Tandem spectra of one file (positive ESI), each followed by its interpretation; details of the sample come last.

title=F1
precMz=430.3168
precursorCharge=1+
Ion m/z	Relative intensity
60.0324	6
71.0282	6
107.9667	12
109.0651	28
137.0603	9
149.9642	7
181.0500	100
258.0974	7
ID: Small ions: 137.0603 C8H9O2+, 109.0651 C7H9O+. Retention time: 7.0 min.

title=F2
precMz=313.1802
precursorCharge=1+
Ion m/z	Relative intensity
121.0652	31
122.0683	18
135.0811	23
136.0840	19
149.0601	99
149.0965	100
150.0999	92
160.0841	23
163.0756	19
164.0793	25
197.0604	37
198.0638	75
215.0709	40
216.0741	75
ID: Best ion formula, uncertain: C20H25O3+. Much of the strong signal is not assigned to this ion. Retention time: 6.7 min.

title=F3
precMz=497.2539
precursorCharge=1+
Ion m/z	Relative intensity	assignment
177.0915	88	C11H13O2+
178.0947	16
191.1071	7	C12H15O2+
193.0864	9	C11H13O3+
219.1020	6	C13H15O3+
219.1383	100	C14H19O2+
220.1417	26
247.0967	11	C14H15O4+
247.1331	28	C15H19O3+
248.1367	9
261.1487	9	C16H21O3+
262.1519	3
289.1438	14	C17H21O4+
290.1464	5
ID: Best ion formula, uncertain: C29H37O7+. This ion alone may not settle the call. (p = 0.54). Retention time: 6.8 min.

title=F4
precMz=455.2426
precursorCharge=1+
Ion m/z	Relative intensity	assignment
177.0914	100	C11H13O2+
178.0950	6
191.1073	5	C12H15O2+
193.0865	6	C11H13O3+
219.1383	68	C14H19O2+
220.1420	6
247.0975	3
247.1333	13	C15H19O3+
261.1484	2
ID: Best ion formula, uncertain: C27H35O6+. (p = 0.62). Retention time: 6.8 min.

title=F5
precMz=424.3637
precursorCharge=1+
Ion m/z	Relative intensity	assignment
57.0704	21	C4H9+
71.0859	18	C5H11+
73.0652	4
85.1013	13	C6H13+
89.0599	100
90.0634	3
107.9670	3
133.0863	50
134.0894	3
151.0971	3
177.1126	6
195.1228	3
239.1489	10	C10H23O6+
383.1871	3
ID: [M+NH4]+ of C22H46O6; a weak lead is Laureth-5, CCCCCCCCCCCCOCCOCCOCCOCCOCCO or something close to it. Likely class: Organooxygen compounds. (p = 0.68). Retention time: 6.5 min.
Structure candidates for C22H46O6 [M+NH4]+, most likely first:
Laureth-5, CCCCCCCCCCCCOCCOCCOCCOCCOCCO: 0.68
CCCCCC(C)CCCCCOCCOCCOCCOCCOCCO: 0.07
CCCCCCCCC(C)CCOCCOCCOCCOCCOCCO: 0.06
CCCCCCC(C)CCCCOCCOCCOCCOCCOCCO: 0.03
none of these: 0.16

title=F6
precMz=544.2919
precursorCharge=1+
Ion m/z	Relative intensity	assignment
155.0707	21	C8H11O3+
165.0912	21	C10H13O2+
201.0911	17	C13H13O2+
205.0864	55	C12H13O3+
225.1281	18	C16H17O+
229.1227	24	C15H17O2+
247.1332	55	C15H19O3+
251.0924	28	C13H15O5+
257.1175	100	C16H17O3+
269.1169	33
273.1126	19	C16H17O4+
275.1279	72	C16H19O4+
287.1291	24	C17H19O4+
287.1649	28	C18H23O3+
ID: C30H42NO8+; most likely C30H38O8 as [M+NH4]+. No structure assigned. (p = 0.82). Retention time: 6.5 min.

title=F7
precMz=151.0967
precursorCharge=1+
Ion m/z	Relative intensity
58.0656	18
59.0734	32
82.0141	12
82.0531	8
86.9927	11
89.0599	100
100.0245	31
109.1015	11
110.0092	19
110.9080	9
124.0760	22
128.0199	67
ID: Likely Triethylene glycol, OCCOCCOCCO (C6H14O4, [M+H]+). Much of the strong signal is not assigned to this ion. Retention time: 7.1 min.

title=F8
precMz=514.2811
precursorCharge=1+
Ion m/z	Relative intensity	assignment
177.0914	100	C11H13O2+
178.0948	18
191.1070	5	C12H15O2+
193.0867	4	C11H13O3+
219.1025	4
219.1383	99	C14H19O2+
220.1416	25
247.0969	8	C14H15O4+
247.1332	68	C15H19O3+
248.1366	18
261.1488	7	C16H21O3+
289.1437	26	C17H21O4+
290.1472	8
ID: [M+NH4]+ of C29H36O7; probably C=C(C)C(=O)OCCOCCOc1ccc(C(C)(C)c2ccc(OCCOC(=O)C(=C)C)cc2)cc1 or a near isomer. This scan alone may not settle the call. (p = 0.82). Retention time: 6.7 min.
Structure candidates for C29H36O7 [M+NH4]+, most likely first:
C=C(C)C(=O)OCCOCCOc1ccc(C(C)(C)c2ccc(OCCOC(=O)C(=C)C)cc2)cc1: 0.36
none of these: 0.64

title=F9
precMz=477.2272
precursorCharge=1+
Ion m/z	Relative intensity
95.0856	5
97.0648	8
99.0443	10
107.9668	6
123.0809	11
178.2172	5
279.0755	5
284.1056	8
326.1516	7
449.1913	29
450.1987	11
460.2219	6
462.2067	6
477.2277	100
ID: Small ions: 99.0443 C5H7O2+, 97.0648 C6H9O+, 95.0856 C7H11+. Retention time: 6.7 min.

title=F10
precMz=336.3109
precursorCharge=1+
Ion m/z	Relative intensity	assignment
57.0704	25	C4H9+
59.0498	8	C3H7O+
71.0860	23	C5H11+
85.1014	21	C6H13+
89.0599	100
95.0856	5	C7H11+
97.0649	10	C6H9O+
99.0441	5	C5H7O2+
101.0600	9	C5H9O2+
109.0651	5	C7H9O+
115.0757	8	C6H11O2+
123.0809	11
133.0864	23
151.0968	37	C6H15O4+
ID: [M+NH4]+ of C18H38O4; probably Triethylene Glycol Monododecyl Ether, CCCCCCCCCCCCOCCOCCOCCO or a near isomer. (p = 0.76). Retention time: 6.5 min.
Structure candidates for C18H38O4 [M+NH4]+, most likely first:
Triethylene Glycol Monododecyl Ether, CCCCCCCCCCCCOCCOCCOCCO: 0.76
2-[2-[2-(10-methylundecoxy)ethoxy]ethoxy]ethanol, CC(C)CCCCCCCCCOCCOCCOCCO: 0.03
none of these: 0.21

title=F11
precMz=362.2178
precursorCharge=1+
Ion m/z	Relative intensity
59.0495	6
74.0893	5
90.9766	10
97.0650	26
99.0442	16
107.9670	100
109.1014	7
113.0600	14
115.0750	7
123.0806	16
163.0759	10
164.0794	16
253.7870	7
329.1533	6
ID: Best ion formula, uncertain: C17H32NO7+. Much of the strong signal is not assigned to this ion. Retention time: 7.0 min.

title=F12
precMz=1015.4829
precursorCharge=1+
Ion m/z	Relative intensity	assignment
52.9578	3
83.8771	3
141.0662	4
354.1445	14	C19H23NaO5+•
355.1495	6
401.3925	4
407.9938	5
519.2377	100
520.2394	41
725.9039	5
ID: Best ion formula, uncertain: C58H72NaO14+. (p = 0.79). Retention time: 6.8 min.

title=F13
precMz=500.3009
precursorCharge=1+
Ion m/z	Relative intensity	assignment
85.1089	2
109.1015	3
177.0915	100	C11H13O2+
178.0948	18
191.1070	4	C12H15O2+
193.0867	6	C11H13O3+
219.1384	76	C14H19O2+
219.1600	4
220.1416	19
247.1333	27	C15H19O3+
248.1359	8
289.1444	8	C17H21O4+
422.5099	3
483.3645	2
ID: Best ion formula, uncertain: C29H42NO6+. (p = 0.62). Retention time: 6.7 min.

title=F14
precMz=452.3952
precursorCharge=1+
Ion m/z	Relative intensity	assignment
89.0599	100
90.0632	7
133.0864	69
134.0898	7
151.0971	6	C6H15O4+
177.1125	7
195.1231	4	C8H19O5+
239.1493	16	C10H23O6+
240.1523	3
ID: [M+NH4]+ of C24H50O6; probably CCCCCCCCCCCCCCOCCOCCOCCOCCOCCO or a near isomer. (p = 0.74). Retention time: 7.1 min.
Structure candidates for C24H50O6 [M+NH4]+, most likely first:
CCCCCCCCCCCCCCOCCOCCOCCOCCOCCO: 0.74
none of these: 0.26

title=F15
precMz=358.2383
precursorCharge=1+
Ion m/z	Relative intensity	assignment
135.0807	11	C9H11O+
137.0967	10	C9H13O+
149.0965	83	C10H13O+
159.0808	15	C11H11O+
163.0755	18	C10H11O2+
165.0912	13	C10H13O2+
197.0607	29
215.0708	100	C13H11O3+
229.0862	10	C14H13O3+
239.1074	11
253.1223	12
271.1332	14	C17H19O3+
313.1802	37	C20H25O3+
327.1590	42
ID: Best ion formula, uncertain: C22H32NO3+. (p = 0.68). Retention time: 6.7 min.

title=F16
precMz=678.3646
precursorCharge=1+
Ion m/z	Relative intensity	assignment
193.0868	11	C11H13O3+
233.1172	5	C14H17O3+
247.0967	20	C14H15O4+
261.1487	13	C16H21O3+
289.1436	44	C17H21O4+
325.1803	7	C21H25O3+
341.1752	100	C21H25O4+
342.1775	11
355.1912	20	C22H27O4+
367.2289	7	C24H31O3+
383.1840	12
383.2242	82	C24H31O4+
384.2222	12
411.2169	18	C25H31O5+
ID: Best ion formula, uncertain: C39H52NO9+. (p = 0.55). Retention time: 6.8 min.

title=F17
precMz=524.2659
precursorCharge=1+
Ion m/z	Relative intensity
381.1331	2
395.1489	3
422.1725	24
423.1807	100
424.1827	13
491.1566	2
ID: Candidate ion formulas, none certain: C30H38NO7+ 0.33. Retention time: 6.4 min.

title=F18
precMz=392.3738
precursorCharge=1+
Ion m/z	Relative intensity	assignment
57.0704	7	C4H9+
89.0598	100
90.0631	8
97.0651	17	C6H9O+
99.0441	15	C5H7O2+
101.0601	8	C5H9O2+
109.0651	9	C7H9O+
111.0807	7	C7H11O+
113.0600	11	C6H9O2+
123.0808	9
133.0862	29
149.0235	28
151.0968	25	C6H15O4+
195.1235	11
ID: [M+NH4]+ of C22H46O4; a weak lead is 2-[2-(2-hexadecoxyethoxy)ethoxy]ethanol, CCCCCCCCCCCCCCCCOCCOCCOCCO or something close to it. This scan alone may not settle the call. (p = 0.60). Retention time: 7.1 min.
Structure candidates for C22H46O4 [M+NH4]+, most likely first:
2-[2-(2-hexadecoxyethoxy)ethoxy]ethanol, CCCCCCCCCCCCCCCCOCCOCCOCCO: 0.60
none of these: 0.40

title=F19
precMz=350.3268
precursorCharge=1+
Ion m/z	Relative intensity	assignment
57.0704	16	C4H9+
59.0497	6	C3H7O+
71.0860	17	C5H11+
85.1011	10	C6H13+
89.0599	100
95.0856	3
97.0650	9	C6H9O+
99.0445	5	C5H7O2+
107.0705	5	C4H11O3+
111.0807	3
115.0758	3
123.0808	4
133.0865	22
151.0969	57	C6H15O4+
ID: [M+NH4]+ of C19H40O4; a weak lead is 2-[2-(2-tridecoxyethoxy)ethoxy]ethanol, CCCCCCCCCCCCCOCCOCCOCCO or something close to it. (p = 0.56). Retention time: 6.9 min.
Structure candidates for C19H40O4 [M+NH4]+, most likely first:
2-[2-(2-tridecoxyethoxy)ethoxy]ethanol, CCCCCCCCCCCCCOCCOCCOCCO: 0.56
2-[2-[2-(11-methyldodecoxy)ethoxy]ethoxy]ethanol, CC(C)CCCCCCCCCCOCCOCCOCCO: 0.07
none of these: 0.37

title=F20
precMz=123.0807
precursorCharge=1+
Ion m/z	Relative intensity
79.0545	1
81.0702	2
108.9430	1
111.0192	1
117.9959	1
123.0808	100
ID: Composition C8H11O+; not identified further. Possibly formed in the source. Retention time: 7.1 min.

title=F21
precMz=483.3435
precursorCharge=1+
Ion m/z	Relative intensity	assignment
89.0599	3
121.0654	5	C8H9O+
160.1124	10	C11H14N+
163.1120	14	C11H15O+
173.0964	3
188.1075	5	C12H14NO+
190.1232	100	C12H16NO+
191.1266	7
234.1128	7	C13H16NO3+
236.1289	7	C13H18NO3+
252.1232	5	C13H18NO4+
262.1079	49	C14H16NO4+
263.1114	5
280.1172	5
ID: Best ion formula, uncertain: C26H47N2O6+. This ion alone may not settle the call. (p = 0.76). Retention time: 7.1 min.

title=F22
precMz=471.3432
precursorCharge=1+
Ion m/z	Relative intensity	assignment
136.0762	2
149.0964	5	C10H13O+
151.1116	2
176.1072	11	C11H14NO+
178.1231	48	C11H16NO+
204.1021	4
222.1126	13	C12H16NO3+
224.1276	5
240.1228	5	C12H18NO4+
250.1078	100	C13H16NO4+
251.1112	8
268.1187	9
ID: Best ion formula, uncertain: C25H47N2O6+. This ion alone may not settle the call. (p = 0.71). Retention time: 6.9 min.

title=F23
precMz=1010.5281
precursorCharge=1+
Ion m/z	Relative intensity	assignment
177.0915	38	C11H13O2+
191.1075	6	C12H15O2+
193.0866	3
219.1022	6	C13H15O3+
219.1383	100	C14H19O2+
220.1419	7
247.0970	5	C14H15O4+
247.1333	63	C15H19O3+
248.1369	5
261.1133	5	C15H17O4+
261.1491	5	C16H21O3+
289.1438	49	C17H21O4+
290.1475	4
ID: Best ion formula, uncertain: C58H76NO14+. This ion alone may not settle the call. (p = 0.77). Retention time: 6.8 min.

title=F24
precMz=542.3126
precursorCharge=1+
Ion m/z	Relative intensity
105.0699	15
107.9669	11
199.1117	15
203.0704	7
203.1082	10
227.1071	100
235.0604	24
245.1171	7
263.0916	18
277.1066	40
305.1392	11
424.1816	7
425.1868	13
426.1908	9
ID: Small ions: 105.0699 C8H9+. Retention time: 6.5 min.

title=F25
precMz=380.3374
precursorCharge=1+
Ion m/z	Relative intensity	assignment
57.0704	2
89.0599	100
90.0632	7
107.0704	8	C4H11O3+
133.0864	55
134.0898	6
151.0968	9	C6H15O4+
177.1129	6
195.1233	44	C8H19O5+
196.1270	9
ID: [M+NH4]+ of C20H42O5; a weak lead is 3,6,9,12-Tetraoxatetracosan-1-ol, CCCCCCCCCCCCOCCOCCOCCOCCO or something close to it. (p = 0.69). Retention time: 6.4 min.
Structure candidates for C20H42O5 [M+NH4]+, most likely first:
3,6,9,12-Tetraoxatetracosan-1-ol, CCCCCCCCCCCCOCCOCCOCCOCCO: 0.69
2-[2-[2-(2-dodecan-2-yloxyethoxy)ethoxy]ethoxy]ethanol, CCCCCCCCCCC(C)OCCOCCOCCOCCO: 0.09
2-[2-[2-(2-dodecan-3-yloxyethoxy)ethoxy]ethoxy]ethanol, CCCCCCCCCC(CC)OCCOCCOCCOCCO: 0.06
none of these: 0.16

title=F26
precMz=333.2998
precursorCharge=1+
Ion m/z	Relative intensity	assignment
55.9883	3
62.0028	3
64.8877	3
89.0599	100
97.0650	11	C6H9O+
107.0705	6	C4H11O3+
109.0648	4
113.0596	4
133.0860	10
149.0600	13
150.0634	15
151.0968	25	C6H15O4+
160.1083	4
ID: [M+H]+ of C19H40O4; a weak lead is 2-[2-(2-tridecoxyethoxy)ethoxy]ethanol, CCCCCCCCCCCCCOCCOCCOCCO or something close to it. (p = 0.66). Retention time: 6.8 min.
Structure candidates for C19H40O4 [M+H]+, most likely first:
2-[2-(2-tridecoxyethoxy)ethoxy]ethanol, CCCCCCCCCCCCCOCCOCCOCCO: 0.66
2-[2-[2-(11-methyldodecoxy)ethoxy]ethoxy]ethanol, CC(C)CCCCCCCCCCOCCOCCOCCO: 0.03
none of these: 0.31

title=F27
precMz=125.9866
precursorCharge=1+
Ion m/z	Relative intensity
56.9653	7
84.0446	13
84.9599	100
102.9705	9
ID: Probably not a sample metabolite as such: calcium adduct ion, CaC3H4NO2+. (p = 0.65). Retention time: 6.5 min.

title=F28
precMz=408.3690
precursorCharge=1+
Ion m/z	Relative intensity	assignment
57.0704	3
89.0599	100
90.0632	2
107.0705	9	C4H11O3+
133.0864	53
151.0968	10	C6H15O4+
177.1128	8
195.1234	47	C8H19O5+
ID: [M+NH4]+ of C22H46O5; a weak lead is 2-[2-[2-(2-tetradecoxyethoxy)ethoxy]ethoxy]ethanol, CCCCCCCCCCCCCCOCCOCCOCCOCCO or something close to it. Likely class: Organooxygen compounds. (p = 0.65). Retention time: 7.1 min.
Structure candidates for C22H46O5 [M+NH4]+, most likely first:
2-[2-[2-(2-tetradecoxyethoxy)ethoxy]ethoxy]ethanol, CCCCCCCCCCCCCCOCCOCCOCCOCCO: 0.65
none of these: 0.35

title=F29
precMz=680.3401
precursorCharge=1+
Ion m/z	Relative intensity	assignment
83.0495	9	C5H7O+
193.0865	15	C11H13O3+
247.0967	33	C14H15O4+
261.1493	18	C16H21O3+
283.1703	11	C19H23O2+
287.1643	13	C18H23O3+
289.1437	100	C17H21O4+
299.1647	31	C19H23O3+
315.1554	9
325.2161	7	C22H29O2+
341.2114	40	C22H29O3+
343.1544	27	C20H23O5+
357.1688	8
385.2026	12	C23H29O5+
ID: Best ion formula, uncertain: C38H50NO10+. (p = 0.75). Retention time: 6.6 min.

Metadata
Source: Homo sapiens
Acquired on: Q Exactive
Study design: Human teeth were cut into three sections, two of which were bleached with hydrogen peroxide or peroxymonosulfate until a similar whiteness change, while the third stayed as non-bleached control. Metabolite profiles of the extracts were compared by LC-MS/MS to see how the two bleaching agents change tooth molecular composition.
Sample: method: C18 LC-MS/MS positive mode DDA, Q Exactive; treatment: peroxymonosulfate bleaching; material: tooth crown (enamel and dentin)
Project: phase 3 300 human teeth samples
